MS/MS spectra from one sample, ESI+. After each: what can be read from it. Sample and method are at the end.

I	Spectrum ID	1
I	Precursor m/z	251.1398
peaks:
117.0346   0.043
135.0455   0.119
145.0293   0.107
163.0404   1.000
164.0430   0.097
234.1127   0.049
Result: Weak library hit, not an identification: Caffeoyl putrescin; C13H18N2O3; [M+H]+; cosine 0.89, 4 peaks. Candidate ion formulas, none certain: C13H19N2O3+, score 0.20. Observed at 1.0 min.

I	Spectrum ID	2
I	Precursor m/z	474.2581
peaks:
123.0460   0.034
165.0545   0.084 <C9H9O3+ (*C(=O)CCc1ccc(O)c(O)c1)>
222.1135   0.771 <C12H16NO3+ (*CCCNC(=O)CCc1ccc(O)c(O)c1)>
223.1166   0.113
224.1188   0.034
236.1288   0.119 <C13H18NO3+ (*CCCCNC(=O)CCc1ccc(O)c(O)c1)>
293.1863   0.067 <C16H25N2O3+ (loss of C9H11NO3)>
310.2108   0.031 <C16H28N3O3+ (loss of C9H8O3)>
457.2294   0.039 <C25H33N2O6+ (loss of NH3)>
458.2323   0.036
472.2437   0.083
474.2588   1.000 <C25H36N3O6+ precursor>
Result: [M+H]+ of C25H35N3O6, probably Di-dihydrocaffeoyl spermidine, O=C(CCc1ccc(O)c(O)c1)NCCCCNCCCNC(=O)CCc1ccc(O)c(O)c1. Likely class: Phenols. Observed at 2.2 min.
Candidates for C25H35N3O6 [M+H]+, with the chance of each: Di-dihydrocaffeoyl spermidine, O=C(CCc1ccc(O)c(O)c1)NCCCCNCCCNC(=O)CCc1ccc(O)c(O)c1 78%; NCCCCN(CCCNC(=O)CCc1ccc(O)c(O)c1)C(=O)CCc1ccc(O)c(O)c1 6%; NCCCNCCCCN(C(=O)CCc1ccc(O)c(O)c1)C(=O)CCc1ccc(O)c(O)c1 3%; NCCCN(CCCCNC(=O)CCc1ccc(O)c(O)c1)C(=O)CCc1ccc(O)c(O)c1 3%; other 10%

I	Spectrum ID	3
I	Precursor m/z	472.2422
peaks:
177.0560   0.061 <C10H9O3+>
220.0985   0.075 <C12H14NO3+>
221.0973   0.044 <C16H13O+>
222.1129   0.187 <C12H16NO3+>
310.2154   0.056 <C21H28NO+ (loss of C4H6N2O5)>
329.3259   0.039
383.1650   0.039
454.2341   0.078 <C25H32N3O5+ (loss of H2O)>
455.2132   0.092
469.1334   0.039
470.1320   0.044
472.2416   1.000 <C25H34N3O6+ precursor>
Result: Tentative composition C25H34N3O6+. Observed at 2.4 min.
Candidates, with the chance of each: O=C(C=Cc1ccc(O)c(O)c1)NCCCNCCCCNC(=O)CCc1ccc(O)c(O)c1 as [M+H]+ 22%; COc1cc(C=CC(=O)CC(=O)C=Cc2ccc(OCCN)c(OC)c2)ccc1OCCN as [M+NH4]+ 5%; O=C(C=Cc1ccc(O)c(O)c1)NCCCCNCCCNC(=O)CCc1ccc(O)c(O)c1 as [M+H]+ 3%; other 70%

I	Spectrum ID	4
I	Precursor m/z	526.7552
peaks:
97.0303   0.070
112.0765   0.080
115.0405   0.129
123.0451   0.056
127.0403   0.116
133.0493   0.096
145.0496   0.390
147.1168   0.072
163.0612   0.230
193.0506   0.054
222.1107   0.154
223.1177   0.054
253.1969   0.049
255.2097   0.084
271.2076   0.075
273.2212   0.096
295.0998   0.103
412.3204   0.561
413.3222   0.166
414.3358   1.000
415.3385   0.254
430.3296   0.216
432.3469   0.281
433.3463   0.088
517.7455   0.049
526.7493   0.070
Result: By mass alone: 147.1168 C11H15+, 123.0451 C7H7O2+, 112.0765 C6H10NO+. Observed at 3.0 min.

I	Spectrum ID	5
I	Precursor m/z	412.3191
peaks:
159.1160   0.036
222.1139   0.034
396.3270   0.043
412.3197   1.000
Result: Tentative composition C27H42NO2+. Observed at 3.7 min.

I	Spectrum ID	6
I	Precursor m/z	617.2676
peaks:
283.0187   1.000 <C6H13NaO9P+>
335.2578   0.567
477.9860   0.331
540.0013   0.363
558.0128   0.245
Result: Tentatively the lipid LPI 18:3 (C27H47O12P, [M+Na]+). Another ion of the same compound would help confirm this. Observed at 5.0 min.

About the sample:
Sample origin: Solanum lycopersicum
MS platform: maXis
Method: maXis QTOF, C18, positive mode
Material: petiole
Title: 3D Nightshade MaXis
